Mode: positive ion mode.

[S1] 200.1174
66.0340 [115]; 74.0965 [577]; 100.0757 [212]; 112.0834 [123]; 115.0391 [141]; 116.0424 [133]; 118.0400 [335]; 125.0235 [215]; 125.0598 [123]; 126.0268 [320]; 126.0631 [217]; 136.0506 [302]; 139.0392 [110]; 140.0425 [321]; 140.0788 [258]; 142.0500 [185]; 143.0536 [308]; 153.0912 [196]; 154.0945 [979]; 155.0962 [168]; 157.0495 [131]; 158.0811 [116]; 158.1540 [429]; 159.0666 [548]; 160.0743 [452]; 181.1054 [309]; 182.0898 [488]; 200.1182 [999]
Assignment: Low-mass fragments fit 153.0912 C9H13O2+, 142.0500 C6H8NO3+, 125.0598 C7H9O2+, 118.0400 C6H4N3+, 74.0965 C4H12N+. tR 10.5 min.

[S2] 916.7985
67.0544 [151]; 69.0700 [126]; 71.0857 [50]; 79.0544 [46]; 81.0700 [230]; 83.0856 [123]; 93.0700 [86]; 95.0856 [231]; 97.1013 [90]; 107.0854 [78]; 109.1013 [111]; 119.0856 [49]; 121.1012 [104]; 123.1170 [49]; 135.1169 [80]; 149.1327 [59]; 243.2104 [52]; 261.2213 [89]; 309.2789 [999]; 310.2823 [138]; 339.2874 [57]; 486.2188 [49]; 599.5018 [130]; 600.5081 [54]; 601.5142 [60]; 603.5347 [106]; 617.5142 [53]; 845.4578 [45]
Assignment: Ion formula probably C57H106NO7+. tR 10.5 min.

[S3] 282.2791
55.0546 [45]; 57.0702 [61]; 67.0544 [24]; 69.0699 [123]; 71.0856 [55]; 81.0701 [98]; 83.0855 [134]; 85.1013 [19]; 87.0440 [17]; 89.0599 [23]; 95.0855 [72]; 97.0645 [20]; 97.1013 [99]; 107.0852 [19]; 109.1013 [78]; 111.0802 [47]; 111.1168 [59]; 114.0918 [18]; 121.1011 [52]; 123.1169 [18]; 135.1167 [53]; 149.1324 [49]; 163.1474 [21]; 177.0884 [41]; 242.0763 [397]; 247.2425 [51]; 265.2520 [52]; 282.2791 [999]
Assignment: Precursor loses NH3 to 265.2520, H2O + NH3 to 247.2425. Fragment formulas: 97.1013 C7H13+, 83.0855 C6H11+, 69.0699 C5H9+. Ion formula C18H36NO+; adduct and structure open. tR 10.5 min.

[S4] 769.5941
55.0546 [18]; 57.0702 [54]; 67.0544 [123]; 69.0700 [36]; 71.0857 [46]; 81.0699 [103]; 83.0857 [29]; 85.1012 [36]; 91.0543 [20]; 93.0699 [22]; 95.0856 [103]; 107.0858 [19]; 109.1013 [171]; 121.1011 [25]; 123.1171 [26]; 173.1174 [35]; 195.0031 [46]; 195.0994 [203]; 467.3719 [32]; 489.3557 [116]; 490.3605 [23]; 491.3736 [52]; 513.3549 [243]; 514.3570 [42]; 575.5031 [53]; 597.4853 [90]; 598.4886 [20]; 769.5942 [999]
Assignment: Ion formula probably C46H82NaO7+. tR 10.8 min.

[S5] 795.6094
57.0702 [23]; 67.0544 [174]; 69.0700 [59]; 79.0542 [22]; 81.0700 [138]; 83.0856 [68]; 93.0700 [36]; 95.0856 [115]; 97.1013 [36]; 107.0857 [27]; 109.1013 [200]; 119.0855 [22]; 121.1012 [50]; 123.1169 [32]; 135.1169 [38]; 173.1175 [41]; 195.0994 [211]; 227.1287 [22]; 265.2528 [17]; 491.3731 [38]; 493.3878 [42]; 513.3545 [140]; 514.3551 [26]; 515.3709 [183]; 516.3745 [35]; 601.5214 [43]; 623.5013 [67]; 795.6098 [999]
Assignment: Ion formula probably C48H84NaO7+. tR 10.9 min.

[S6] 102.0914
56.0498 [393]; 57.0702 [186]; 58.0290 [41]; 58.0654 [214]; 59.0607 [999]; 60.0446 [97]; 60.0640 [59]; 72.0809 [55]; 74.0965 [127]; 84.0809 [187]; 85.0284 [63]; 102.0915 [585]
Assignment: Precursor loses H2O to 84.0809, CO to 74.0965, CH3NO to 57.0702, C2H6O to 56.0498. Ion formula C5H12NO+; adduct and structure open. tR 11.1 min.

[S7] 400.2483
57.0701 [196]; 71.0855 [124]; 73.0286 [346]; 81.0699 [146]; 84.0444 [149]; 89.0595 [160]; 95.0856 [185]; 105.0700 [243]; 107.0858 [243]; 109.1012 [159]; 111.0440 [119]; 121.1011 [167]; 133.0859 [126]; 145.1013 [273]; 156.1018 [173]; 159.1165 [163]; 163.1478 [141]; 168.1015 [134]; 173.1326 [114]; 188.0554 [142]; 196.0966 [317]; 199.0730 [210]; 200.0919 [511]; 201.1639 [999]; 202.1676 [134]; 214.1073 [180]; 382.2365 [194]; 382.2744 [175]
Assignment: Main product ions: 201.1639 C15H21+, 200.0919 C9H14NO4+. Ion C24H34NO4+, likely [M+H]+ of C24H33NO4; structure open. tR 11.1 min.
Chance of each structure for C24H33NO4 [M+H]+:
- 0.30 CC=CC=CC1C=CC2CC(C)CCC2C1(C)C(=O)C1C(=O)NC(C(C)O)C1=O
- 0.20 CC=CC=CC1C=CC2CC(C)CCC2C1(C)C(O)=C1C(=O)C(CO)N(C)C1=O
- 0.50 none of these

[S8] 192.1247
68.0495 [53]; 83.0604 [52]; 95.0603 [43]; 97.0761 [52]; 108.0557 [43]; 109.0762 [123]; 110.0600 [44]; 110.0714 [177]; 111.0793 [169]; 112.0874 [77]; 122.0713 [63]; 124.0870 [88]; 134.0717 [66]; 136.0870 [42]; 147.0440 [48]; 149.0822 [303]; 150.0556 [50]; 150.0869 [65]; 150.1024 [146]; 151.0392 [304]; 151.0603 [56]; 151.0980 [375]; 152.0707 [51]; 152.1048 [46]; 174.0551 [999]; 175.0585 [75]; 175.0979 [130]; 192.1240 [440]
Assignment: Precursor loses NH3 to 175.0979. Ion formula probably C9H14N5+. tR 11.2 min.

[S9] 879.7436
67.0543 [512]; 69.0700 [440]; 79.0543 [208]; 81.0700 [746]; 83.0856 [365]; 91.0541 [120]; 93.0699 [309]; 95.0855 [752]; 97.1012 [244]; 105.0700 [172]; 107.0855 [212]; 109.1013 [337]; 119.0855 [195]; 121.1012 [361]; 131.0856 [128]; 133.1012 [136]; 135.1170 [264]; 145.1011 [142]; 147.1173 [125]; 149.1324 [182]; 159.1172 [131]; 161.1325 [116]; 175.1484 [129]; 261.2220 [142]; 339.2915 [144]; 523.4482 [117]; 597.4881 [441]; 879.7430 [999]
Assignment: Ion C55H100NaO6+, likely [M+Na]+ of C55H100O6; structure open. tR 11.3 min.

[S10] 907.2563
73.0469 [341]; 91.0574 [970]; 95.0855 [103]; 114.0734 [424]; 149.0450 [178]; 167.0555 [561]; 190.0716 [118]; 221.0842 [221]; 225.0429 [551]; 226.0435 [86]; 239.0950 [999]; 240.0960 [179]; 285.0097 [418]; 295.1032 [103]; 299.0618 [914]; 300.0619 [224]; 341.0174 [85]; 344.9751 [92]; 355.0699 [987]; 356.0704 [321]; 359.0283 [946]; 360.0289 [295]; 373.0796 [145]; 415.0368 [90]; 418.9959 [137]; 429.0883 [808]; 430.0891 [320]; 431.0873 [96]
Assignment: Reads as siloxane background ion. tR 11.5 min.

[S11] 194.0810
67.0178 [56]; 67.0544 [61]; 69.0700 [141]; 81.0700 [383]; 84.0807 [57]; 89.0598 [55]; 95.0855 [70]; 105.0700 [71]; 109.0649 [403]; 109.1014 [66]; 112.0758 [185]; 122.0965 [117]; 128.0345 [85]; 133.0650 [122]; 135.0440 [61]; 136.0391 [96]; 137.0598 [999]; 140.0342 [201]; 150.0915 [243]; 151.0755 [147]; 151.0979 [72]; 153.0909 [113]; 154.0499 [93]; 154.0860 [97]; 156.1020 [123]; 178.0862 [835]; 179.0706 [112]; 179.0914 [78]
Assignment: Precursor loses HNCO to 151.0755, CO2 to 150.0915. Fragment formulas: 150.0915 C9H12NO+, 140.0342 C6H6NO3+, 137.0598 C8H9O2+, 112.0758 C6H10NO+, 109.0649 C7H9O+, 81.0700 C6H9+. Ion formula probably C10H12NO3+. tR 11.7 min.

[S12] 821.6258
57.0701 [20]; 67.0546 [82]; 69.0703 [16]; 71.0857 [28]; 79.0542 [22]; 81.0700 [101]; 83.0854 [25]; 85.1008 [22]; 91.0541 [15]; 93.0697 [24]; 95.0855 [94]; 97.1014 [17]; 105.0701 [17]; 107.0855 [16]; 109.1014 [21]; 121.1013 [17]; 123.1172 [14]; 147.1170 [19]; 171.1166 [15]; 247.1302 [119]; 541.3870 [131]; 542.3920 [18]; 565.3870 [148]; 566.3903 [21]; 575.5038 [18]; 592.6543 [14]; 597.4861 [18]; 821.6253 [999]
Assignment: Ion formula probably C50H86NaO7+. This ion alone may not settle the call. tR 11.7 min.

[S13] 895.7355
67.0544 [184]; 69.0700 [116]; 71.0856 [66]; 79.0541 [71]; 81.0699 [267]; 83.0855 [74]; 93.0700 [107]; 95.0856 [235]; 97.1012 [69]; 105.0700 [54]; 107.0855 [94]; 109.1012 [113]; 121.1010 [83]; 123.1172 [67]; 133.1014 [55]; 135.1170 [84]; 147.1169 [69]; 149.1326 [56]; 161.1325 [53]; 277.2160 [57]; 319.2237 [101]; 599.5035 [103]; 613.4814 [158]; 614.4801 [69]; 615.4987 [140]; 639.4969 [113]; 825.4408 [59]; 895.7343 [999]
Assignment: Main product ions: 95.0856 C7H11+, 81.0699 C6H9+. Ion formula probably C55H100NaO7+. tR 11.8 min.

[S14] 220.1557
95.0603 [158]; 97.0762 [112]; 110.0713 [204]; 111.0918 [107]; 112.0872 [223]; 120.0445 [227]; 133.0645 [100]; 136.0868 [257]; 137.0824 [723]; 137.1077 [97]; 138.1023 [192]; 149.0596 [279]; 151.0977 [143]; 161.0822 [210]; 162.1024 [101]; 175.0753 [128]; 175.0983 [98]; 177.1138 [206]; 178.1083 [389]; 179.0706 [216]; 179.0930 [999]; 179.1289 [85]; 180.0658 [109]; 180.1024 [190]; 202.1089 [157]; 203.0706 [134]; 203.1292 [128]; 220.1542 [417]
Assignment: Precursor loses NH3 to 203.1292, C3H6 to 178.1083, C3H9N to 161.0822. Low-mass fragments fit 161.0822 C8H9N4+, 137.0824 C6H9N4+, 136.0868 C7H10N3+, 112.0872 C5H10N3+, 110.0713 C5H8N3+. Often a marker: 110.0713 (histidine immonium); isomers are possible. tR 11.8 min.

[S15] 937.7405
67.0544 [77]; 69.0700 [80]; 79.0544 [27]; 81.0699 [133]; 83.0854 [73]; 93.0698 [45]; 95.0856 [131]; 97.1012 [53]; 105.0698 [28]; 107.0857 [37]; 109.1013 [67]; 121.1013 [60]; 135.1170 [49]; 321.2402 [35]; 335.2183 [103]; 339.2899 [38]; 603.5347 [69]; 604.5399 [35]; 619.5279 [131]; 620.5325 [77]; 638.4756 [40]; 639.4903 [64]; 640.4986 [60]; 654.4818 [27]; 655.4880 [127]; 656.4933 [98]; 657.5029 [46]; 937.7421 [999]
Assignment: Ion formula probably C57H100NaO8+. tR 11.9 min.

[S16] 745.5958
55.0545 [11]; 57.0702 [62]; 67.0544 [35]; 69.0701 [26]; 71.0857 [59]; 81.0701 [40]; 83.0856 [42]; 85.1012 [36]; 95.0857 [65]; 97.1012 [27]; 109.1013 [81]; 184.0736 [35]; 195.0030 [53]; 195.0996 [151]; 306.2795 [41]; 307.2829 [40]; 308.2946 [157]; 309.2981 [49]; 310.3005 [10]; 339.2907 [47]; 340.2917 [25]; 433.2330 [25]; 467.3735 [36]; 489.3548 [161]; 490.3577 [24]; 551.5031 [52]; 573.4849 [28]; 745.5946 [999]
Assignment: Ion C44H82NaO7+, likely [M+Na]+ of C44H82O7; structure open. Class: Glycerolipids. This ion alone may not settle the call. tR 12.0 min.

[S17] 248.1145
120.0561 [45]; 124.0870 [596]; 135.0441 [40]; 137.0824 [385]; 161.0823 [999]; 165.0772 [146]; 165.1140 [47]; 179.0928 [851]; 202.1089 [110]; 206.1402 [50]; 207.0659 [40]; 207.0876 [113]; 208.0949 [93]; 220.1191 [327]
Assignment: Precursor loses CO to 220.1191, CH2O2 to 202.1089. Main product ions: 179.0928 C8H11N4O+, 161.0823 C8H9N4+, 124.0870 C6H10N3+. Ion formula probably C11H14N5O2+. tR 12.0 min.

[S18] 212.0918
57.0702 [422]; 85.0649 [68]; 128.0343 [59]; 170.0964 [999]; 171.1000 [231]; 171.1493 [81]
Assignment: Main product ions: 128.0343 C5H6NO3+, 85.0649 C5H9O+, 57.0702 C4H9+. Ion formula C10H14NO4+; adduct and structure open. Much of the strong signal is not assigned to this ion. tR 12.0 min.

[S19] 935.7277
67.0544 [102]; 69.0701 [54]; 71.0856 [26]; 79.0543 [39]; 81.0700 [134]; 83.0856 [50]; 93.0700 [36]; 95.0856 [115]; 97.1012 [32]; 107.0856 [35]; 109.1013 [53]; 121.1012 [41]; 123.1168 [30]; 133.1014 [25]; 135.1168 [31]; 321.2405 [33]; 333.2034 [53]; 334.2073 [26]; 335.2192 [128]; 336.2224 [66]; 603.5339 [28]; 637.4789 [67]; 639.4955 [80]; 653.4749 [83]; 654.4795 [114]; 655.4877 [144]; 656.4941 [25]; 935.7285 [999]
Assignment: Ion formula probably C57H100NaO8+. tR 12.0 min.

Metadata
Organism: Alternaria
Acquired on: Q Exactive
Preparation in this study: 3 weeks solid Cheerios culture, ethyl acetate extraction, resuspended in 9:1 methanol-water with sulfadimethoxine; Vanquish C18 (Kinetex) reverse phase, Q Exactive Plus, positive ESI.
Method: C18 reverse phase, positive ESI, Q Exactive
Time: 3 weeks
Extract: ethyl acetate
Material: fungal culture extract
Title: Chemical and Genetic Fungal Diversity
